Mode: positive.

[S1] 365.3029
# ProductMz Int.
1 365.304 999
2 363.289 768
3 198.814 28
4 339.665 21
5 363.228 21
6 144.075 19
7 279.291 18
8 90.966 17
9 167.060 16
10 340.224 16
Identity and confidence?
The ion is C21H42NaO3+. This ion alone may not settle the call. Retention time: 629 s.

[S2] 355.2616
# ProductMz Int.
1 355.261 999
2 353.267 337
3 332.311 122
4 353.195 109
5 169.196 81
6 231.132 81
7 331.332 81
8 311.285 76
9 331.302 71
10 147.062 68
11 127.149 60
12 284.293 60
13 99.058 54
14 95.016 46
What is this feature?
The ion is C22H36NaO2+. This ion alone may not settle the call. Retention time: 630 s.

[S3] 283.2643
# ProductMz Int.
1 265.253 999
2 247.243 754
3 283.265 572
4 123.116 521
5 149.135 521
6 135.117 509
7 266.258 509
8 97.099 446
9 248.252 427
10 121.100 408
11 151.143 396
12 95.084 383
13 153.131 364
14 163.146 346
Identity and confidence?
The ion is C18H35O2+. Retention time: 630 s.

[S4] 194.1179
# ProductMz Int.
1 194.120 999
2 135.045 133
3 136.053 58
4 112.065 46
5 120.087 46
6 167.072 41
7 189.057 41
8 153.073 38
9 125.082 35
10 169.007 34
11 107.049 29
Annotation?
Losses from the precursor: C3H9N to 135.045. No formula scored well. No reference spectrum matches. Retention time: 633 s.

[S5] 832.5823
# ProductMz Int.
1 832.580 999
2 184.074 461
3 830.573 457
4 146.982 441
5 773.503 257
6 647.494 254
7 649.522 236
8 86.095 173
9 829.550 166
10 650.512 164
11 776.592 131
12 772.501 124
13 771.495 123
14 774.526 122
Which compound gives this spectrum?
No formula scored well. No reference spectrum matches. Retention time: 634 s.

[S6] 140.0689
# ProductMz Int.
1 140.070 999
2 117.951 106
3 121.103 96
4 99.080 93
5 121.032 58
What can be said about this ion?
Ion formula probably C5H11NNaO2+. This ion alone may not settle the call. Retention time: 635 s.

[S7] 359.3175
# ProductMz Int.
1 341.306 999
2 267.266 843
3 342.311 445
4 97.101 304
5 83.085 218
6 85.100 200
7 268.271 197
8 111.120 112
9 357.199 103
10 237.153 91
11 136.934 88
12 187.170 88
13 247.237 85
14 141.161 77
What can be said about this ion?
The ion is C21H43O4+. This scan alone may not settle the call. Retention time: 636 s.

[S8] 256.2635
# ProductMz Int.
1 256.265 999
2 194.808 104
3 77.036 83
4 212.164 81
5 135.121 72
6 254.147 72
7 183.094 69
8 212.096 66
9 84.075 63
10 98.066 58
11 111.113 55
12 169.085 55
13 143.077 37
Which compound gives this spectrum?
Ion formula probably C16H34NO+. This scan alone may not settle the call. Retention time: 639 s.

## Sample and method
Species: Mus musculus
Instrument: maXis
Preparation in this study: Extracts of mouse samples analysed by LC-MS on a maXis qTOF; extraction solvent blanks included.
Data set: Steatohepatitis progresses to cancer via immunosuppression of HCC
